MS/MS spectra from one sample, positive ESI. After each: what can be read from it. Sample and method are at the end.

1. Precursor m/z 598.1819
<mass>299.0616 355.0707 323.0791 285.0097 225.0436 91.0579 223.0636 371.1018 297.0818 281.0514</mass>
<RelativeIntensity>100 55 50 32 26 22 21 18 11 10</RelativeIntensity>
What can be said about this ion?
Likely siloxane background ion. RT = 427 s

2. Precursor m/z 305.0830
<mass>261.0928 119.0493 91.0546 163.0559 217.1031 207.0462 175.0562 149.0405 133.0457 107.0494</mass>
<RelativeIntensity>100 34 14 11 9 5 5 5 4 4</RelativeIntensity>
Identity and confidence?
Precursor loses CO2 to 261.0928. Low-mass fragments fit 91.0546 C7H7+. RT = 443 s

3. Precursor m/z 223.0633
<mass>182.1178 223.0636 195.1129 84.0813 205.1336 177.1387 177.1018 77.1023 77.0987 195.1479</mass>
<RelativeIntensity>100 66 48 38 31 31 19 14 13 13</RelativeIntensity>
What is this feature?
Low-mass fragments fit 84.0813 C5H10N+. Often a marker: 84.0813 (lysine or pipecolate immonium); isomers are possible. RT = 412 s

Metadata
Sample origin: Alteromonas
Mass spectrometer: Q Exactive
Preparation in this study: Culture extracts, PPL solid-phase extraction, with or without acidification to pH 2; Q Exactive DDA-MS/MS, native ESI with or without post-column iron addition.
Medium: iron-free medium
Extract: PPL SPE, acidified to pH 2
Method: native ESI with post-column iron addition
Genotype: wild type
Dataset: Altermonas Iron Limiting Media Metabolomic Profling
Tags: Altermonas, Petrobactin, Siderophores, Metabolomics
